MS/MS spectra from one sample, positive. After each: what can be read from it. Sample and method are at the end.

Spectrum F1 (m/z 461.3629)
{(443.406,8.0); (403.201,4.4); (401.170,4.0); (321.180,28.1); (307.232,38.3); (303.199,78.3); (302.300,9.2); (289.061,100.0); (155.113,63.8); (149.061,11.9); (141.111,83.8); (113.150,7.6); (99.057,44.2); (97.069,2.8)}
Ion formula probably C29H49O4+. This ion alone may not settle the call. Some main peaks are unassigned, so the spectrum may be mixed. Observed at 1631 s.

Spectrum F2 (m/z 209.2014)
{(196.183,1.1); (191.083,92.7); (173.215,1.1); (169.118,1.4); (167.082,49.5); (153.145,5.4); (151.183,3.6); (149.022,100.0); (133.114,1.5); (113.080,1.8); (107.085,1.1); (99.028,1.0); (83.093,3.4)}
Composition C13H25N2+; not identified further. This scan alone may not settle the call. Some main peaks are unassigned, so the spectrum may be mixed. Observed at 1634 s.

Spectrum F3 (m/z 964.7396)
{(647.505,10.2) = C43H67O4+; (643.474,41.6) = C43H63O4+; (357.243,3.0); (259.243,75.3) = C19H31+; (255.211,5.5) = C19H27+; (189.164,46.9) = C14H21+; (185.133,3.3); (177.164,100.0) = C13H21+; (173.133,37.8) = C13H17+; (163.148,4.0); (135.117,10.5) = C10H15+; (131.086,2.2); (125.133,2.2); (121.101,2.6)}
Ion formula probably C63H98NO6+. Observed at 1637 s.

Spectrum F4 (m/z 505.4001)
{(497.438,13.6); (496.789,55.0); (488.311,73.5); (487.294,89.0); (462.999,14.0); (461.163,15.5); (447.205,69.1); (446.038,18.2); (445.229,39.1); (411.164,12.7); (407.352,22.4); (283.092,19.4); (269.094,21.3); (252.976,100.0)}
Ion formula probably C30H53N2O4+. This scan alone may not settle the call. Some main peaks are unassigned, so the spectrum may be mixed. Observed at 1638 s.

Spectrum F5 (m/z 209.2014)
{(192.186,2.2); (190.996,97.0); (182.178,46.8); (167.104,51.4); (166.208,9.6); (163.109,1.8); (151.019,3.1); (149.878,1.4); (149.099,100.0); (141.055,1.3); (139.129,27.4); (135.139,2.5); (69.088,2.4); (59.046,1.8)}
Composition C13H25N2+; not identified further. This scan alone may not settle the call. Some main peaks are unassigned, so the spectrum may be mixed. Observed at 1643 s.

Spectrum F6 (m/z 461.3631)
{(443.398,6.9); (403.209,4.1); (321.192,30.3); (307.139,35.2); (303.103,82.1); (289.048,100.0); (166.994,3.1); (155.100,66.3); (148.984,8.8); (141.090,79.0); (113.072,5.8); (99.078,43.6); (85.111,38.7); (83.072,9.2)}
Composition C29H49O4+; not identified further. This scan alone may not settle the call. Some main peaks are unassigned, so the spectrum may be mixed. Observed at 1644 s.

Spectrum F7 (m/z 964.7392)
{(647.505,9.5) = C43H67O4+; (643.474,51.6) = C43H63O4+; (292.232,2.8); (291.234,9.5); (259.243,100.0) = C19H31+; (255.211,4.3) = C19H27+; (203.179,4.9) = C15H23+; (189.164,35.1) = C14H21+; (177.164,82.5) = C13H21+; (173.133,40.6) = C13H17+; (163.149,9.3) = C12H19+; (149.133,6.0) = C11H17+; (135.117,13.0) = C10H15+; (121.101,3.4)}
Ion formula probably C63H98NO6+. Observed at 1647 s.

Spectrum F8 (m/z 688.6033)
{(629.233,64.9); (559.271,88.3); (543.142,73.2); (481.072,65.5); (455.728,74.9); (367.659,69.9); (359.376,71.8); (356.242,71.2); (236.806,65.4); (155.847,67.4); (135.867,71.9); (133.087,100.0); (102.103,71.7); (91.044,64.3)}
Ion formula probably C47H78NO2+. This scan alone may not settle the call. Observed at 1653 s.

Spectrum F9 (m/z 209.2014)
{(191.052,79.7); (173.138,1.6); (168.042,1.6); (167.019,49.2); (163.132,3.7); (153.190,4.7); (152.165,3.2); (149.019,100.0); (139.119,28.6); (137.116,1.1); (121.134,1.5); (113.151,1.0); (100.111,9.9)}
Composition C13H25N2+; not identified further. This scan alone may not settle the call. Some main peaks are unassigned, so the spectrum may be mixed. Observed at 1654 s.

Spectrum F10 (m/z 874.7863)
{(857.820,55.7); (839.805,7.9); (603.538,9.3); (601.558,100.0) = C40H73O3+; (578.173,1.8); (577.534,65.7); (576.300,1.7); (575.565,76.4); (313.267,1.4); (263.245,1.3)}
Ion formula probably C55H104NO6+. This scan alone may not settle the call. Observed at 1656 s.

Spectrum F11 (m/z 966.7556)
{(649.519,18.6) = C43H69O4+; (645.490,43.3) = C43H65O4+; (643.474,26.4) = C43H63O4+; (357.243,14.4) = C23H33O3+; (261.258,24.5) = C19H33+; (259.243,100.0) = C19H31+; (255.212,10.2) = C19H27+; (205.195,10.4) = C15H25+; (189.164,36.9) = C14H21+; (177.164,86.7) = C13H21+; (173.133,55.7) = C13H17+; (135.117,16.9) = C10H15+; (109.101,11.4) = C8H13+; (95.085,9.0) = C7H11+}
C63H100NO6+; most likely C63H96O6 as [M+NH4]+. No structure assigned. Observed at 1659 s.

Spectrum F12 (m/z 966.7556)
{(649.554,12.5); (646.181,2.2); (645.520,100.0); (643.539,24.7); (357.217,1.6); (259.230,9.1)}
Ion formula probably C63H100NO6+. Observed at 1659 s.

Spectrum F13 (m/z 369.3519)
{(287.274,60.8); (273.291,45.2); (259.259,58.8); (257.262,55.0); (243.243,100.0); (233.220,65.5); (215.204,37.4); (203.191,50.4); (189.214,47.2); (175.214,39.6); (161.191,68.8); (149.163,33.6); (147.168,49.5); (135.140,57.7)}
Ion formula probably C27H45+. This scan alone may not settle the call. Some main peaks are unassigned, so the spectrum may be mixed. Observed at 1662 s.

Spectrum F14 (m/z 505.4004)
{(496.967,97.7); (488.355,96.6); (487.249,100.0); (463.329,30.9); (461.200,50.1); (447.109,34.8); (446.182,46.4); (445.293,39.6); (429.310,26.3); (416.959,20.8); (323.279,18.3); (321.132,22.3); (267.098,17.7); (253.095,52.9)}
Ion formula probably C30H53N2O4+. This scan alone may not settle the call. Some main peaks are unassigned, so the spectrum may be mixed. Observed at 1666 s.

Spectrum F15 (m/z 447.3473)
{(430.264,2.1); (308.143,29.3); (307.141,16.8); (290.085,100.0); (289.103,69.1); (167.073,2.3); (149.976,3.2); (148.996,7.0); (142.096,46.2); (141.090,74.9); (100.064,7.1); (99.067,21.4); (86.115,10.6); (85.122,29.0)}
Ion formula probably C28H47O4+. Some main peaks are unassigned, so the spectrum may be mixed. Observed at 1667 s.

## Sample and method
Source: Homo sapiens
Instrument: LTQ Velos ETD
Clinical group: reference population (no known metabolic disease)
Material: cerebrospinal fluid
Method: lipidomics LC-MS/MS positive mode
Title: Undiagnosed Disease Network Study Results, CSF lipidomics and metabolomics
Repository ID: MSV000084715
